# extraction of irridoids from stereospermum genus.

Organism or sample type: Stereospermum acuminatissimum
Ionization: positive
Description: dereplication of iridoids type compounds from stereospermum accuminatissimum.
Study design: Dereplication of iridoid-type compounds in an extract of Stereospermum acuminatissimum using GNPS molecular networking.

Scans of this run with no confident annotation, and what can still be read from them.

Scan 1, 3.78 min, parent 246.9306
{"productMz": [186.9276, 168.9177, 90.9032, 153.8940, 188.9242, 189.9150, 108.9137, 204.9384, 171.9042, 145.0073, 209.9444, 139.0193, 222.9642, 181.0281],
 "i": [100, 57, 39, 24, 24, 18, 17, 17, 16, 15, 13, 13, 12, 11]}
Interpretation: Reads as inorganic or metal-containing ion.

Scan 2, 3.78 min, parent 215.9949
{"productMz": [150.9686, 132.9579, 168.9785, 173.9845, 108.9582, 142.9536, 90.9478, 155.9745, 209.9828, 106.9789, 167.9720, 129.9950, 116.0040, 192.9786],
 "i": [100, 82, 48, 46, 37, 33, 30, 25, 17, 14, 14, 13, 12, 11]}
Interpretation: Reads as inorganic or metal-containing ion.

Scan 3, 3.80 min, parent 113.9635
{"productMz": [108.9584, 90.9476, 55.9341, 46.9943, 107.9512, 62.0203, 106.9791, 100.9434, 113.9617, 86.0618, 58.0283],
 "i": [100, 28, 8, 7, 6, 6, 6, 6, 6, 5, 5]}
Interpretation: Probably not a sample metabolite as such: iron adduct ion, FeC2H4NO+.

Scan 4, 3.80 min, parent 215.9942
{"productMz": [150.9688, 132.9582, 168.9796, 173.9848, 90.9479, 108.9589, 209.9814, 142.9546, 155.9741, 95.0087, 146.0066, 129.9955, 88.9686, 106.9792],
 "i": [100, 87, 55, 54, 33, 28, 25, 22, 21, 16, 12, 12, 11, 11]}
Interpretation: Reads as inorganic or metal-containing ion.

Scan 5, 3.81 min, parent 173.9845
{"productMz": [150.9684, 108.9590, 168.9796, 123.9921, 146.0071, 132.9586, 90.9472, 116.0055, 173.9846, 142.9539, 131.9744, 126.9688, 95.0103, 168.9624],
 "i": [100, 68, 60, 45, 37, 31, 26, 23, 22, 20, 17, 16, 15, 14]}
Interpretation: Reads as inorganic or metal-containing ion.

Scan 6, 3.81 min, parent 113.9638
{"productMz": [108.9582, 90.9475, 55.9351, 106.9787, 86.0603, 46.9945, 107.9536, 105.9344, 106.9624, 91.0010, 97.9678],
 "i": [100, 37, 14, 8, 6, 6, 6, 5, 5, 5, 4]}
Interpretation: Reads as inorganic or metal-containing ion.

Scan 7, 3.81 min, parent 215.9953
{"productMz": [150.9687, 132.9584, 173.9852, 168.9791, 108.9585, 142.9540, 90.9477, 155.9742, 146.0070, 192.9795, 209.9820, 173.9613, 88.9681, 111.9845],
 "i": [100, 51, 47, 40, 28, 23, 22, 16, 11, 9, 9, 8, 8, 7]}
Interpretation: Reads as inorganic or metal-containing ion.

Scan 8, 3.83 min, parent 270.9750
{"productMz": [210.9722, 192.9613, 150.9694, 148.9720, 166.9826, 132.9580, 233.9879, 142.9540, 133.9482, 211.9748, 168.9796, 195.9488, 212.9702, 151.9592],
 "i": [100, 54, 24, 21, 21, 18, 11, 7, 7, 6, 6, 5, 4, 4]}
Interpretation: Reads as inorganic or metal-containing ion.

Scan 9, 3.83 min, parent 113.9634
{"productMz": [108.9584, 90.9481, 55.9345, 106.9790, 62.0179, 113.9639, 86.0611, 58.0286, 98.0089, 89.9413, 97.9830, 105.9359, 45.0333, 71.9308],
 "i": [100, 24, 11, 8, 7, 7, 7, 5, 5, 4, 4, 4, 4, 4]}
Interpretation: Reads as inorganic or metal-containing ion.

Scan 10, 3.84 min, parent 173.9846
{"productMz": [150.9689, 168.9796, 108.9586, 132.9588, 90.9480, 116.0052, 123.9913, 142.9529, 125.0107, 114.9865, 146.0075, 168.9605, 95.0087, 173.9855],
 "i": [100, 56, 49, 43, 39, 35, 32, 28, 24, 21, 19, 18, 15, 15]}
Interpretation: Reads as inorganic or metal-containing ion.

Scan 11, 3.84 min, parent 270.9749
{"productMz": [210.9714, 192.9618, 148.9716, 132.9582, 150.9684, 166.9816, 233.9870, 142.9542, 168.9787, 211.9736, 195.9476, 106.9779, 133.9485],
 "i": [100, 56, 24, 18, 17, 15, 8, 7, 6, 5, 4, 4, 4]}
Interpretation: Reads as inorganic or metal-containing ion.

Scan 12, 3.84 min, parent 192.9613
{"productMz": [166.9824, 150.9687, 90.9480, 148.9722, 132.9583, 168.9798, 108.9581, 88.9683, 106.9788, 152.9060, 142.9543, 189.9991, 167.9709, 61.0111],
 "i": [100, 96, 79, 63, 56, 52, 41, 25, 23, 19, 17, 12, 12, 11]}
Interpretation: Reads as inorganic or metal-containing ion.

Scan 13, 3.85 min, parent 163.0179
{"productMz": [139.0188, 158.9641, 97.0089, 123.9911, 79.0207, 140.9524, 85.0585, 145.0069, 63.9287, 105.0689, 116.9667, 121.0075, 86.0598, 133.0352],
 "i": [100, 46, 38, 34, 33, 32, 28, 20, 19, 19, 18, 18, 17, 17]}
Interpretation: Neutral losses: H2O to 145.0069, C2H2O to 121.0075.

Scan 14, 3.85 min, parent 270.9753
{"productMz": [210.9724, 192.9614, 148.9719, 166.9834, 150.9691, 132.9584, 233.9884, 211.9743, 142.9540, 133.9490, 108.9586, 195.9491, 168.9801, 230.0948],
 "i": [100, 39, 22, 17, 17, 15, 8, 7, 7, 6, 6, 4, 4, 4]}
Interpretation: Reads as inorganic or metal-containing ion.

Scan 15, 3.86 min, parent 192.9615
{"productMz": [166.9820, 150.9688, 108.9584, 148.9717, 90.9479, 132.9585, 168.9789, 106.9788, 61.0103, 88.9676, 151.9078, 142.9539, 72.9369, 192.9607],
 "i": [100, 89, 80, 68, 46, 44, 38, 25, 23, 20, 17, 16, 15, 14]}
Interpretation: Reads as inorganic or metal-containing ion.
